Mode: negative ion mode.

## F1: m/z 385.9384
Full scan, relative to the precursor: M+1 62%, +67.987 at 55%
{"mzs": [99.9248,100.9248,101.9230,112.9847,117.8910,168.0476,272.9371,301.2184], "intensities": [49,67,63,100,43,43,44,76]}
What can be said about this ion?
Likely inorganic or metal-containing ion. Retention time: 5.9 min. Collision energy 25.

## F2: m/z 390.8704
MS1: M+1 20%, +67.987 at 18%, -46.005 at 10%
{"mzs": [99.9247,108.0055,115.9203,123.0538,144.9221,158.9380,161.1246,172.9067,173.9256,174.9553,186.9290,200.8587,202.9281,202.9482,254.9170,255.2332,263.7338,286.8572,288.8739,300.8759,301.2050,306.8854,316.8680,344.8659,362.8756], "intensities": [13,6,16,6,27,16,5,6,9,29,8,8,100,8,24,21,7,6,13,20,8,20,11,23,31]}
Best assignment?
Likely inorganic or metal-containing ion. Retention time: 5.9 min. Collision energy 25.

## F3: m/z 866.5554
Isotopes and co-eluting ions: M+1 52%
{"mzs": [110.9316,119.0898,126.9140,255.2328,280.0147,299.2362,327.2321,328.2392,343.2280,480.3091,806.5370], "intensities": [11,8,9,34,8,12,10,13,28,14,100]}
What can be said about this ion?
The ion is C47H81NO11P-. Retention time: 5.5 min. Collision energy 25.

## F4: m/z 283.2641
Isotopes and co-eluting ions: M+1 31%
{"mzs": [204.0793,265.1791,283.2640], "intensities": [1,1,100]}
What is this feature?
The ion is C18H35O2-. This scan alone may not settle the call. Retention time: 5.9 min. Collision energy 25.

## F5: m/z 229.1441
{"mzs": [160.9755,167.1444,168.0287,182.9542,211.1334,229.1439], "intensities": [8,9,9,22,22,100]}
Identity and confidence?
Ion formula probably C12H21O4-. The spectrum may be mixed. Retention time: 5.5 min. Collision energy 25.

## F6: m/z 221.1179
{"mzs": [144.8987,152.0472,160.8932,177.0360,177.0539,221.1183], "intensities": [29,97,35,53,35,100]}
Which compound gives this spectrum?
Ion formula probably C13H17O3-. The spectrum may be mixed. Retention time: 5.7 min. Collision energy 25.

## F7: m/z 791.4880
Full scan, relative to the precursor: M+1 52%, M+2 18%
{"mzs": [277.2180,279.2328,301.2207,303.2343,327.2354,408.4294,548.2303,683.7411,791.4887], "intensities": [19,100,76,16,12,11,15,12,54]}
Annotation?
The ion is C44H72O10P-. This scan alone may not settle the call. Retention time: 5.5 min. Collision energy 25.

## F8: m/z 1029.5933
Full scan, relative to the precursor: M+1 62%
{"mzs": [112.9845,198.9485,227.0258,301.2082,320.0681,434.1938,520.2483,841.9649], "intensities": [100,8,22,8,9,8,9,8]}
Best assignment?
[M+CF3COO]- of C56H84O10; best candidate, uncertain: CC(C)(C)c1cc(CCC(=O)OCC(CO)(COC(=O)CCc2cc(C(C)(C)C)c(O)c(C(C)(C)C)c2)COC(=O)CCc2cc(C(C)(C)C)c(O)c(C(C)(C)C)c2)cc(C(C)(C)C)c1O. Class: Benzene and substituted derivatives. Another ion of the same compound would help confirm this. Retention time: 6.0 min. Collision energy 25.
Peak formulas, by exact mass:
  112.9845 C2F3O2-

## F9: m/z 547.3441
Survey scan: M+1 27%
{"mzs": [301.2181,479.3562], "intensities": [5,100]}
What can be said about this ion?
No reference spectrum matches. Formula candidates: C26H52N4O4PS- (score 0.18, explains 83%). Retention time: 5.8 min. Collision energy 25.

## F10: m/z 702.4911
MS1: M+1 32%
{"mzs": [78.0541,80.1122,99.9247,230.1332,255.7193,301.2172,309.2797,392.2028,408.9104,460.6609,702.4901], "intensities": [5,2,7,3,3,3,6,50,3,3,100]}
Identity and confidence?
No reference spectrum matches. Formula candidates: C48H64NO3- (score 0.23, explains 47%). Retention time: 6.0 min. Collision energy 25.

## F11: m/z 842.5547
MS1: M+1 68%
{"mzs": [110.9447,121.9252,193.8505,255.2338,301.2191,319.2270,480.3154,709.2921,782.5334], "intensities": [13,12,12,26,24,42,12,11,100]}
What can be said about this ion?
Probably PC 36:4;O, C44H80NO9P, as [M+HCOO]-. Retention time: 5.7 min. Collision energy 25.
Peak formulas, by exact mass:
  319.2270 C20H31O3-
  782.5334 C43H77NO9P- (C2H4O2 lost)

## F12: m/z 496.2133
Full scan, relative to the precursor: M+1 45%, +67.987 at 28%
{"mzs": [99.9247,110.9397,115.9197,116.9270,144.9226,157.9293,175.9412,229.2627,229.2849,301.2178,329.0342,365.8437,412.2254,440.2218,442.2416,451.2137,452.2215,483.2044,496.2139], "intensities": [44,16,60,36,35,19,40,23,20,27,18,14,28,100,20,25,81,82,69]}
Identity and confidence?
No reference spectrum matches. Formula candidates: C31H30NO5- (score 0.52, explains 31%). The first would be C31H31NO5 as [M-H]-. Under C31H30NO5-: peaks explained: 452.2215 C30H30NO3-, 440.2218 C29H30NO3-. Retention time: 5.9 min. Collision energy 25.

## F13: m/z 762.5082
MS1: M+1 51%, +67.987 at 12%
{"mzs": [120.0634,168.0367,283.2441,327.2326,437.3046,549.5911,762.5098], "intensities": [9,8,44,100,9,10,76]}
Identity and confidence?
Tentatively the lipid PE 38:6 (C43H74NO8P, [M-H]-). Retention time: 6.3 min. Collision energy 25.
Peak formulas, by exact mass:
  327.2326 C22H31O2-
  762.5098 precursor

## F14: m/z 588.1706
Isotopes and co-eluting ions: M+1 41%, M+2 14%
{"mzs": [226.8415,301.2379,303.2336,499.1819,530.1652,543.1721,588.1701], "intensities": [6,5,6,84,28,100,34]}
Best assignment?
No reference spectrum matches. Formula candidates: C21H35NO16P- (score 0.81, explains 82%). Under C21H35NO16P-: fragments: 530.1652 C19H33NO14P-, 301.2379 C17H33O4-. Retention time: 5.6 min. Collision energy 25.

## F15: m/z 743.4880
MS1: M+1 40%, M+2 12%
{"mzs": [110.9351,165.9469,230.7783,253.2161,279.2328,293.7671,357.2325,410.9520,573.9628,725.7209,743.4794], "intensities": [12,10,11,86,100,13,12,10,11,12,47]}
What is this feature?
Likely formula C40H73O10P ([M-H]-, ion C40H72O10P-). Class: Glycerophospholipids. Retention time: 6.2 min. Collision energy 25.
Peak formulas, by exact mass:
  253.2161 C16H29O2-
  279.2328 C18H31O2-
  743.4794 precursor

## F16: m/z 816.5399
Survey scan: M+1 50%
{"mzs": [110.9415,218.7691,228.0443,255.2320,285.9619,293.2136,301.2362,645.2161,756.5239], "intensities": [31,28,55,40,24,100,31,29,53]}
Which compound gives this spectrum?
Ion formula probably C43H79NO11P-. Retention time: 5.7 min. Collision energy 25.

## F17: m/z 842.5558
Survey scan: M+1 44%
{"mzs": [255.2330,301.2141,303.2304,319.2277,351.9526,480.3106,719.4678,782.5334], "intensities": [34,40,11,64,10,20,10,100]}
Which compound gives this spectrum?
Probably PC 36:4;O, C44H80NO9P, as [M+HCOO]-. Retention time: 6.1 min. Collision energy 25.
Peak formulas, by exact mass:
  255.2330 C16H31O2-
  319.2277 C20H31O3-
  782.5334 C43H77NO9P- (C2H4O2 lost)

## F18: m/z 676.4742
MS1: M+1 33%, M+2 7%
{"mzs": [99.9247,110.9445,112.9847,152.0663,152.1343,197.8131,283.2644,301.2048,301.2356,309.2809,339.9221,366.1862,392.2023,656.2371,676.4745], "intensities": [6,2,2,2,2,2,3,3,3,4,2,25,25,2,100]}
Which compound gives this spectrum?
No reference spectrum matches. Formula candidates: C46H62NO3- (score 0.66, explains 46%). Under C46H62NO3-: fragments: 392.2023 C28H26NO-, 366.1862 C26H24NO-, 283.2644 C18H35O2-. Retention time: 6.0 min. Collision energy 25.

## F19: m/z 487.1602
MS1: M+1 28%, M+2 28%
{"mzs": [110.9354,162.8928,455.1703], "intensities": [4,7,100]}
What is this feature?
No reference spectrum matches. Formula candidates: C25H27O10- (score 0.09, explains 55%). Retention time: 6.0 min. Collision energy 25.

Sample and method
Organism: Mus musculus
Instrument: Thermo Q Exactive Plus Orbitrap
Material: liver
Method: negative mode, reversed phase C18
Treatment: 24 h fasting then N-acetylcysteine
Time: 3 h NAC
Genotype: wild type
This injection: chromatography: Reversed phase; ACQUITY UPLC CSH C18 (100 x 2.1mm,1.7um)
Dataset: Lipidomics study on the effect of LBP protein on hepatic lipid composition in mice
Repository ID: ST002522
